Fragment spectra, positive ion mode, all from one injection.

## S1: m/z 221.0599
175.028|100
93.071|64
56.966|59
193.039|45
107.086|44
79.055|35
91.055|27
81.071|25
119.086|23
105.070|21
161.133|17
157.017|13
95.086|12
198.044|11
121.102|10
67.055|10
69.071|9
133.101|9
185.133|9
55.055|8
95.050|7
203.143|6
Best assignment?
Fragments with one fitting formula: 107.086 C8H11+, 95.086 C7H11+, 91.055 C7H7+. No confident formula. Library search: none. Energy setting: 27.5.

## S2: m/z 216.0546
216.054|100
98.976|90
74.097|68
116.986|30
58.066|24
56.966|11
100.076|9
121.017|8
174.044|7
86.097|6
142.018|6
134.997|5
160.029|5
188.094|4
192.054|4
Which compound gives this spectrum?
Reads as calcium adduct ion (CaC7H14NO4+). Estimated probability 0.57. Energy setting: 27.5.

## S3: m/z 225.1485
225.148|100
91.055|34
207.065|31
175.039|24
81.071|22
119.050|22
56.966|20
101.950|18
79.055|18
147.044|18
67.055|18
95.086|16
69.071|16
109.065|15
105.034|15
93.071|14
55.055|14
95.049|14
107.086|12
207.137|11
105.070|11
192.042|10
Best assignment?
Ion C13H21O3+, likely [M+H]+ of C13H20O3; structure open. Estimated probability 0.72. Energy setting: 27.5.
Fragment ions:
- m/z 55.055 C4H7+
- m/z 67.055 C5H7+
- m/z 69.071 C5H9+
- m/z 79.055 C6H7+
- m/z 81.071 C6H9+
- m/z 91.055 C7H7+
- m/z 93.071 C7H9+
- m/z 95.049 C6H7O+
- m/z 95.086 C7H11+
- m/z 105.034 C7H5O+
- m/z 105.070 C8H9+
- m/z 107.086 C8H11+
- m/z 109.065 C7H9O+
- m/z 119.050 C8H7O+
- m/z 225.148 C13H21O3+ (precursor)

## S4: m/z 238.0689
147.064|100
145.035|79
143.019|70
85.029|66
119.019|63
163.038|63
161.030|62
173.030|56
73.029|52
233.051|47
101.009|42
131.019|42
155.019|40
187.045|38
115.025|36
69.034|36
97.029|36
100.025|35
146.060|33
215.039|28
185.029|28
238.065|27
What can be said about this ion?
Fragments with one fitting formula: 97.029 C5H5O2+. No confident formula. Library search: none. Energy setting: 27.5.

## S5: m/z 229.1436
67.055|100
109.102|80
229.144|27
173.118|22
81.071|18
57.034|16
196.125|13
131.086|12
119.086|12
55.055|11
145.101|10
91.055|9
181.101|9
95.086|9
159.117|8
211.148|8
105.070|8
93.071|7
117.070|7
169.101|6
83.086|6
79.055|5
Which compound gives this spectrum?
Ion C12H21O4+, likely [M+H]+ of C12H20O4; structure open. Estimated probability 0.81. Energy setting: 27.5.
Fragment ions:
- m/z 55.055 C4H7+
- m/z 57.034 C3H5O+
- m/z 67.055 C5H7+
- m/z 79.055 C6H7+
- m/z 81.071 C6H9+
- m/z 83.086 C6H11+
- m/z 91.055 C7H7+
- m/z 93.071 C7H9+
- m/z 95.086 C7H11+
- m/z 105.070 C8H9+
- m/z 109.102 C8H13+
- m/z 117.070 C9H9+
- m/z 119.086 C9H11+
- m/z 131.086 C10H11+
- m/z 145.101 C11H13+
- m/z 173.118 C9H17O3+
- m/z 229.144 C12H21O4+ (precursor)

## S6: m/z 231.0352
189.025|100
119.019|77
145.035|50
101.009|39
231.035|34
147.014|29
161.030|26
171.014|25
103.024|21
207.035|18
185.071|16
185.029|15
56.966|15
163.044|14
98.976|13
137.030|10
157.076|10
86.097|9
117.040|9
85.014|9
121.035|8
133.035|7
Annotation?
Neutral losses: C2H2O to 189.025, CH2O2 to 185.029, C2H4O2 to 171.014, C3H2O3 to 145.035. No confident formula. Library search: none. Energy setting: 27.5.

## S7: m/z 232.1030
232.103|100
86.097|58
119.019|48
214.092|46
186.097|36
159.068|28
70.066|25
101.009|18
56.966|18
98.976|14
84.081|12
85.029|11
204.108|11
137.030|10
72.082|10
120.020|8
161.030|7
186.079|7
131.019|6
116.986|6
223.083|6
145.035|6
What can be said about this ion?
Neutral losses: H2O to 214.092, CO to 204.108, CH2O2 to 186.097. No confident formula. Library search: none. Energy setting: 27.5.

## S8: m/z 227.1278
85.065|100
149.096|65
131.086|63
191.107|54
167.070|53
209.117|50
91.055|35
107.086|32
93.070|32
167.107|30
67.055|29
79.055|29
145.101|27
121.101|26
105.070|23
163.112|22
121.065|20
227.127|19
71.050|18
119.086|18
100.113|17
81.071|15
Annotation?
Likely 12-hydroxyjasmonic acid, O=C(O)CC1CCC(=O)C1CC=CCCO (C12H18O4, [M+H]+). Class: Fatty Acyls. Estimated probability 0.86. Energy setting: 27.5.
Fragment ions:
- m/z 67.055 C5H7+
- m/z 71.050 C4H7O+ (piece *C=CCCO)
- m/z 79.055 C6H7+
- m/z 81.071 C6H9+
- m/z 85.065 C5H9O+ (piece *CC=CCCO)
- m/z 91.055 C7H7+
- m/z 93.070 C7H9+
- m/z 105.070 C8H9+
- m/z 107.086 C8H11+
- m/z 119.086 C9H11+
- m/z 121.065 C8H9O+
- m/z 121.101 C9H13+
- m/z 131.086 C10H11+
- m/z 145.101 C11H13+
- m/z 149.096 C10H13O+
- m/z 163.112 C11H15O+
- m/z 167.070 C9H11O3+
- m/z 167.107 C10H15O2+ (piece *C1CCC(=O)C1CC=CCCO)
- m/z 191.107 C12H15O2+
- m/z 209.117 C12H17O3+
- m/z 227.127 C12H19O4+ (precursor)
Ranked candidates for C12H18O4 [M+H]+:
- 12-hydroxyjasmonic acid, O=C(O)CC1CCC(=O)C1CC=CCCO (86%)
- 5-[2-(5-acetyloxolan-2-yl)ethyl]oxolan-2-one, CC(=O)C1CCC(CCC2CCC(=O)O2)O1 (3%)
- none of these (11%)

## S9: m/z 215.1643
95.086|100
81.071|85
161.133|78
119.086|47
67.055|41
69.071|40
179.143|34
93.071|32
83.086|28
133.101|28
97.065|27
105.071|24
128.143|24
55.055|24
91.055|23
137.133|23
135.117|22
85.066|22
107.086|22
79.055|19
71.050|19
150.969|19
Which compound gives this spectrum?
Ion C12H23O3+, likely [M+H]+ of C12H22O3; structure open. Estimated probability 0.84. Energy setting: 27.5.
Fragment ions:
- m/z 55.055 C4H7+
- m/z 67.055 C5H7+
- m/z 69.071 C5H9+
- m/z 71.050 C4H7O+
- m/z 79.055 C6H7+
- m/z 81.071 C6H9+
- m/z 83.086 C6H11+
- m/z 85.066 C5H9O+
- m/z 91.055 C7H7+
- m/z 93.071 C7H9+
- m/z 95.086 C7H11+
- m/z 97.065 C6H9O+
- m/z 105.071 C8H9+
- m/z 107.086 C8H11+
- m/z 119.086 C9H11+
- m/z 133.101 C10H13+
- m/z 135.117 C10H15+
- m/z 137.133 C10H17+
- m/z 161.133 C12H17+
- m/z 179.143 C12H19O+

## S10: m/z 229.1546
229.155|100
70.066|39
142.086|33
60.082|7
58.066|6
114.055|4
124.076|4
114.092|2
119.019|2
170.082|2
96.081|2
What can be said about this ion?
[M]+ of C11H21N2O3; best candidate, uncertain: Tmap, CC(C(=O)N1CCCC1C(=O)[O-])[N+](C)(C)C. Class: Carboxylic acids and derivatives. Estimated probability 0.70. Energy setting: 27.5.
Fragment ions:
- m/z 58.066 C3H8N+
- m/z 60.082 C3H10N+
- m/z 70.066 C4H8N+
- m/z 96.081 C6H10N+
- m/z 114.055 C5H8NO2+
- m/z 114.092 C6H12NO+
- m/z 124.076 C7H10NO+
- m/z 142.086 C7H12NO2+
- m/z 170.082 C8H12NO3+
- m/z 229.155 C11H21N2O3+ (precursor)
Ranked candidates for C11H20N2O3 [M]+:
- Tmap, CC(C(=O)N1CCCC1C(=O)[O-])[N+](C)(C)C (70%)
- none of these (30%)

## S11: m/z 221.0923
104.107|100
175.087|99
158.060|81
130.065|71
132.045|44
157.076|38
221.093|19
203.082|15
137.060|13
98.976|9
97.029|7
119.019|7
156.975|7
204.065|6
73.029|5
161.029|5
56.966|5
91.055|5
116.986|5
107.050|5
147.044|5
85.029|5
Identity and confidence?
Ion C11H13N2O3+, likely [M+H]+ of C11H12N2O3; structure open. Estimated probability 0.83. Energy setting: 27.5.
Fragment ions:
- m/z 73.029 C3H5O2+
- m/z 85.029 C4H5O2+
- m/z 91.055 C7H7+
- m/z 97.029 C5H5O2+
- m/z 107.050 C7H7O+
- m/z 130.065 C9H8N+
- m/z 132.045 C8H6NO+
- m/z 137.060 C8H9O2+
- m/z 147.044 C9H7O2+
- m/z 157.076 C10H9N2+
- m/z 158.060 C10H8NO+
- m/z 175.087 C10H11N2O+
- m/z 203.082 C11H11N2O2+
- m/z 204.065 C11H10NO3+
- m/z 221.093 C11H13N2O3+ (precursor)
Ranked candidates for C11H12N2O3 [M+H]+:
- Oxindolylalanine, NC(CC1C(=O)Nc2ccccc21)C(=O)O (42%)
- O=CC1CC2(O)c3ccccc3NC2(O)N1 (13%)
- none of these (45%)

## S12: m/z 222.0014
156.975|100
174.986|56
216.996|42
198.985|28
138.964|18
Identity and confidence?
Reads as inorganic or metal-containing ion. Estimated probability 0.80. Energy setting: 27.5.

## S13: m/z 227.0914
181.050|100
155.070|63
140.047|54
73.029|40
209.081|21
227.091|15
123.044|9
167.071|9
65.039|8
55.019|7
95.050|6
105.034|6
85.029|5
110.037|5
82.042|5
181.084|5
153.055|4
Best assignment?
[M+H]+ of C11H14O5; best candidate, uncertain: COc1cc(C(=O)CCO)cc(OC)c1O. Class: Organooxygen compounds. Estimated probability 0.67. Energy setting: 27.5.
Fragment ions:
- m/z 55.019 C3H3O+
- m/z 65.039 C5H5+
- m/z 73.029 C3H5O2+
- m/z 85.029 C4H5O2+
- m/z 95.050 C6H7O+
- m/z 105.034 C7H5O+
- m/z 123.044 C7H7O2+
- m/z 140.047 C7H8O3+•
- m/z 153.055 C8H9O3+
- m/z 155.070 C8H11O3+
- m/z 167.071 C9H11O3+
- m/z 181.050 C9H9O4+
- m/z 209.081 C11H13O4+
- m/z 227.091 C11H15O5+ (precursor)
Ranked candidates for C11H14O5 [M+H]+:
- COc1cc(C(=O)CCO)cc(OC)c1O (67%)
- none of these (33%)

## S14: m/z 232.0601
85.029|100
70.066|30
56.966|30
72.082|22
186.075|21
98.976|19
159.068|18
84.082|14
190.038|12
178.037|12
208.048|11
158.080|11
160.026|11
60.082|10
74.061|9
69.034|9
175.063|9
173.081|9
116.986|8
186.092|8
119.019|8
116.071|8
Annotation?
No confident formula. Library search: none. Energy setting: 27.5.

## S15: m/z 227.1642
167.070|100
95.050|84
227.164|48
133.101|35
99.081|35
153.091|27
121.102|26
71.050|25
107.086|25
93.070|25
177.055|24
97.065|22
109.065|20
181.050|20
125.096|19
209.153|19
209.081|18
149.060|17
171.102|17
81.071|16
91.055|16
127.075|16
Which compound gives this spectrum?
Ion C13H23O3+, likely [M+H]+ of C13H22O3; structure open. Estimated probability 0.90. Energy setting: 27.5.
Fragment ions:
- m/z 71.050 C4H7O+
- m/z 81.071 C6H9+
- m/z 91.055 C7H7+
- m/z 93.070 C7H9+
- m/z 95.050 C6H7O+
- m/z 97.065 C6H9O+
- m/z 99.081 C6H11O+
- m/z 107.086 C8H11+
- m/z 109.065 C7H9O+
- m/z 121.102 C9H13+
- m/z 125.096 C8H13O+
- m/z 127.075 C7H11O2+
- m/z 133.101 C10H13+
- m/z 153.091 C9H13O2+
- m/z 171.102 C9H15O3+
- m/z 227.164 C13H23O3+ (precursor)

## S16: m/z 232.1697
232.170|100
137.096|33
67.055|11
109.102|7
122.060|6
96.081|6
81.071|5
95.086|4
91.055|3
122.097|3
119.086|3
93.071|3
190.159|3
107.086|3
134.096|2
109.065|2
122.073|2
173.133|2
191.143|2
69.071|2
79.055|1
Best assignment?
Ion C15H22NO+, likely [M+H]+ of C15H21NO; structure open. Estimated probability 0.84. Energy setting: 27.5.
Fragment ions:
- m/z 67.055 C5H7+
- m/z 69.071 C5H9+
- m/z 79.055 C6H7+
- m/z 81.071 C6H9+
- m/z 91.055 C7H7+
- m/z 93.071 C7H9+
- m/z 95.086 C7H11+
- m/z 96.081 C6H10N+
- m/z 107.086 C8H11+
- m/z 109.065 C7H9O+
- m/z 109.102 C8H13+
- m/z 119.086 C9H11+
- m/z 122.060 C7H8NO+
- m/z 122.097 C8H12N+
- m/z 134.096 C9H12N+
- m/z 137.096 C9H13O+
- m/z 173.133 C13H17+
- m/z 190.159 C13H20N+
- m/z 191.143 C13H19O+
- m/z 232.170 C15H22NO+ (precursor)

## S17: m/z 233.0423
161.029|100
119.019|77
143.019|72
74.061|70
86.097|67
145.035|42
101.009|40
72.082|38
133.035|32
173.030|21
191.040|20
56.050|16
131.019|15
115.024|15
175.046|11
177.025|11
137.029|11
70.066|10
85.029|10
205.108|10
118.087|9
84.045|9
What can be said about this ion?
Fragments with one fitting formula: 85.029 C4H5O2+, 84.045 C4H6NO+. No confident formula. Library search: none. Energy setting: 27.5.

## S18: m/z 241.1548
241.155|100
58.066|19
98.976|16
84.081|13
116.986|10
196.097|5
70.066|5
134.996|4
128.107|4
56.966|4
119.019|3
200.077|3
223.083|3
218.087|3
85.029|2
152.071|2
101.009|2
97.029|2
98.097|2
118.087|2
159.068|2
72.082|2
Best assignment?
Ion formula probably C12H21N2O3+. The call may need more than this one scan. Estimated probability 0.82. Energy setting: 27.5.
Fragment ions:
- m/z 58.066 C3H8N+
- m/z 70.066 C4H8N+
- m/z 72.082 C4H10N+
- m/z 84.081 C5H10N+
- m/z 85.029 C4H5O2+
- m/z 97.029 C5H5O2+
- m/z 98.097 C6H12N+
- m/z 118.087 C5H12NO2+
- m/z 128.107 C7H14NO+
- m/z 152.071 C8H10NO2+
- m/z 196.097 C10H14NO3+
- m/z 241.155 C12H21N2O3+ (precursor)

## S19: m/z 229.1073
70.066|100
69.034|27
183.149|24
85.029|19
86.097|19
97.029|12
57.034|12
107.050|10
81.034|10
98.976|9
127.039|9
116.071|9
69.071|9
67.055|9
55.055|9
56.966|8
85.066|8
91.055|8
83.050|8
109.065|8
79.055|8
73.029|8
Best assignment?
Fragments with one fitting formula: 127.039 C6H7O3+, 109.065 C7H9O+, 107.050 C7H7O+, 97.029 C5H5O2+, 91.055 C7H7+, 85.029 C4H5O2+. No confident formula. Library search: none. Energy setting: 27.5.

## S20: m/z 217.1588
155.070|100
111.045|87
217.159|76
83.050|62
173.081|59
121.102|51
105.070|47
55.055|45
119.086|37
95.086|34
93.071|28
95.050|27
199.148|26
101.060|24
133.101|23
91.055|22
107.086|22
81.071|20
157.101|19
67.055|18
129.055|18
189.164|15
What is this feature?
Composition C15H21O+; not identified further. Estimated probability 1.00. Energy setting: 27.5.
Fragment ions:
- m/z 55.055 C4H7+
- m/z 67.055 C5H7+
- m/z 81.071 C6H9+
- m/z 83.050 C5H7O+
- m/z 91.055 C7H7+
- m/z 93.071 C7H9+
- m/z 95.050 C6H7O+
- m/z 95.086 C7H11+
- m/z 105.070 C8H9+
- m/z 107.086 C8H11+
- m/z 119.086 C9H11+
- m/z 121.102 C9H13+
- m/z 133.101 C10H13+
- m/z 157.101 C12H13+
- m/z 189.164 C14H21+
- m/z 199.148 C15H19+
- m/z 217.159 C15H21O+ (precursor)

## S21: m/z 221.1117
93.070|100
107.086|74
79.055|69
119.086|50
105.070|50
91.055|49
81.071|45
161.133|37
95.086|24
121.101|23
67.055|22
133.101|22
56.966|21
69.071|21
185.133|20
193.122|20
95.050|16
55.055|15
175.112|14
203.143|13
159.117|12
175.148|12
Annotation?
Fragments with one fitting formula: 161.133 C12H17+, 159.117 C12H15+, 133.101 C10H13+, 121.101 C9H13+, 119.086 C9H11+, 107.086 C8H11+, 105.070 C8H9+, 95.086 C7H11+, 93.070 C7H9+, 91.055 C7H7+. No confident formula. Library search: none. Energy setting: 27.5.

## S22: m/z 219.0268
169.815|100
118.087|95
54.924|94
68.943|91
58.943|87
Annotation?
Reads as inorganic or metal-containing ion. Estimated probability 0.65. Energy setting: 27.5.

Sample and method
Study organism: Phyllostachys edulis
Instrument: Q Exactive
Study: Reference metabolome of Phyllostachys edulis, several tissues, redundant spectra removed
